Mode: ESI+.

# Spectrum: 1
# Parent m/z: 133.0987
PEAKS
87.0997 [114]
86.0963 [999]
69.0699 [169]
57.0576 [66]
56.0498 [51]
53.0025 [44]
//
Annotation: Small ions: 86.0963 C5H12N+, 69.0699 C5H9+, 56.0498 C3H6N+. Possible markers: 86.0963 (leucine or isoleucine immonium). RT 2.0 min.

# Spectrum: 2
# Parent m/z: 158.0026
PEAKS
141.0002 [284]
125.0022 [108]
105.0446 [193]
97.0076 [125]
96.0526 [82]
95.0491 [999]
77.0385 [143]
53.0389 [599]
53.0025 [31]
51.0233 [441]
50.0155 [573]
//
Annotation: Small ions: 53.0389 C4H5+, 51.0233 C4H3+. RT 2.0 min.

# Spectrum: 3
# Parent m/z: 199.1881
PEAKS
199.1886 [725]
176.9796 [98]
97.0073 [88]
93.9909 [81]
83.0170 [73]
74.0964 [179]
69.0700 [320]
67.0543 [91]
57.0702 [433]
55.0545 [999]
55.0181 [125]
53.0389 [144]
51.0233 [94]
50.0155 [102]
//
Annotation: Small ions: 74.0964 C4H12N+. RT 2.0 min.

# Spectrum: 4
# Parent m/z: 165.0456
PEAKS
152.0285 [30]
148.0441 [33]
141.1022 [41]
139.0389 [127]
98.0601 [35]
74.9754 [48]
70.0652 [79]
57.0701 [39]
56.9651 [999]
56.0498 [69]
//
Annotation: No confident match or formula. RT 2.0 min.

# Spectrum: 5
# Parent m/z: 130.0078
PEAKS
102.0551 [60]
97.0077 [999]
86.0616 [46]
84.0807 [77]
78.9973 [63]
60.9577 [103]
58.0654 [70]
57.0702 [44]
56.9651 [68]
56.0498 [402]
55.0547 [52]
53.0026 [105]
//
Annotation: Reads as inorganic or metal-containing ion. A better scan would help confirm this. Estimated probability 0.78. RT 2.1 min.

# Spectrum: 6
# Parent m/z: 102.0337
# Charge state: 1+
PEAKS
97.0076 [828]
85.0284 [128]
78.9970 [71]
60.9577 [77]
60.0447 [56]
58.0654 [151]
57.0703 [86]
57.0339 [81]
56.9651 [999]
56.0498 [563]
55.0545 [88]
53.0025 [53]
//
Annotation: No confident match or formula. RT 2.1 min.

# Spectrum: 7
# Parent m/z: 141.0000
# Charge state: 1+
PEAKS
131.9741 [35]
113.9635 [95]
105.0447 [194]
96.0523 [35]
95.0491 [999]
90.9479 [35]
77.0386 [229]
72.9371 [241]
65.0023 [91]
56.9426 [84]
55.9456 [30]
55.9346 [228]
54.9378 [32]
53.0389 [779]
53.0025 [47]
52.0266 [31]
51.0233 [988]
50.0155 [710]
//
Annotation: Composition C6H5O2S+; not identified further. Likely class: Benzene and substituted derivatives. Estimated probability 1.00. RT 2.1 min.
Fragment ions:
- 77.0386 = C6H5+ (O2S lost)
- 65.0023 = C4HO+ (C2H4OS lost)
- 53.0389 = C4H5+ (C2O2S lost)
- 53.0025 = C3HO+ (C3H4OS lost)
- 51.0233 = C4H3+ (C2H2O2S lost)
- 50.0155 = C4H2+•

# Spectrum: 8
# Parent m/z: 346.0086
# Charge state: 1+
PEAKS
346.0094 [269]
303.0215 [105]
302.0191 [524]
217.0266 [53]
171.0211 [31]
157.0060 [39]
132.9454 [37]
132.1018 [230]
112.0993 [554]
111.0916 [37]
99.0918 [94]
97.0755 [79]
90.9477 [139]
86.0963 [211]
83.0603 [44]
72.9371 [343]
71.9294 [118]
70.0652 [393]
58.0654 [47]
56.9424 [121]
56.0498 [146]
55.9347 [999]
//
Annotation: Likely iron adduct ion: FeC10H14N2O8+. Estimated probability 0.52. RT 2.1 min.

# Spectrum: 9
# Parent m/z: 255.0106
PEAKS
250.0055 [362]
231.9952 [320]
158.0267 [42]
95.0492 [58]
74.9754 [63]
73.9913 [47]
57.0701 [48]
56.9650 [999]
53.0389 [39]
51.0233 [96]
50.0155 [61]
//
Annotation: Small ions: 51.0233 C4H3+. RT 2.1 min.

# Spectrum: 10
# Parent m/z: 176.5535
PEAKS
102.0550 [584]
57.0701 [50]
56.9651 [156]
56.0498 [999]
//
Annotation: Not annotated. RT 2.1 min.

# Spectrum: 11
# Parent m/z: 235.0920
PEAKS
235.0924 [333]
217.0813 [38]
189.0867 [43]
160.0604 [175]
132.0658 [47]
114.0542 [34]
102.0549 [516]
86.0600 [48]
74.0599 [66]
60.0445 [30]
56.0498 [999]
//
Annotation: Likely Ethylenediaminetriacetic acid, O=C(O)CNCCN(CC(=O)O)CC(=O)O (C8H14N2O6, [M+H]+). Estimated probability 0.70. RT 2.1 min.
Fragment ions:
- 235.0924 = precursor
- 189.0867 = C7H13N2O4+ (CH2O2 lost)
- 160.0604 = C6H10NO4+ (C2H5NO2 lost)
- 132.0658 = C5H10NO3+ (C3H5NO3 lost)
- 102.0549 = C4H8NO2+ (C4H7NO4 lost)
- 86.0600 = C4H8NO+ (C4H7NO5 lost)
- 74.0599 = C3H8NO+ (C5H7NO5 lost)
- 56.0498 = C3H6N+ (C5H9NO6 lost)
Ranked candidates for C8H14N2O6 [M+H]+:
- Ethylenediaminetriacetic acid, O=C(O)CNCCN(CC(=O)O)CC(=O)O, p=0.70
- something else, p=0.30

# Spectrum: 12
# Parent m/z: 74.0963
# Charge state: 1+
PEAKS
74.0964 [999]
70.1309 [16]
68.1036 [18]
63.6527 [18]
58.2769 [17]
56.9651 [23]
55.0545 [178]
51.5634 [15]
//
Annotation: Best ion formula, uncertain: C4H12N+. RT 2.1 min.

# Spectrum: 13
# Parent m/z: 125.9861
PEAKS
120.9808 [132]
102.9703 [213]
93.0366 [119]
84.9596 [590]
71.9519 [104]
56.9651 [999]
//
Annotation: Reads as inorganic or metal-containing ion. Estimated probability 0.80. RT 2.1 min.

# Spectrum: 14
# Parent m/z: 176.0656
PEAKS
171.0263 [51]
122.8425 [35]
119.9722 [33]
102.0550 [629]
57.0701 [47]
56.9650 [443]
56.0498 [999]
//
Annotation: Small ions: 102.0550 C4H8NO2+. RT 2.1 min.

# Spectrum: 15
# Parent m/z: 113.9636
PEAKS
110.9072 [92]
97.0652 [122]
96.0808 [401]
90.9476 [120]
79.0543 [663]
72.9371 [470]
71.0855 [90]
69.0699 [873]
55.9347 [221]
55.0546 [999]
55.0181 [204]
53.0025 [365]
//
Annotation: Likely iron adduct ion: FeC2H4NO+. Estimated probability 0.93. RT 2.1 min.

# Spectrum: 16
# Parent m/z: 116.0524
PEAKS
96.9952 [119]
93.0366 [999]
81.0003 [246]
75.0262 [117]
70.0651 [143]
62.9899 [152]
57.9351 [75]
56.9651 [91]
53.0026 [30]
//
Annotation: Likely aluminium adduct ion: AlC3H9N2O+. A better scan would help confirm this. Estimated probability 0.73. RT 2.1 min.

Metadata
Source: Homo sapiens
Instrument: Q Exactive
Sample: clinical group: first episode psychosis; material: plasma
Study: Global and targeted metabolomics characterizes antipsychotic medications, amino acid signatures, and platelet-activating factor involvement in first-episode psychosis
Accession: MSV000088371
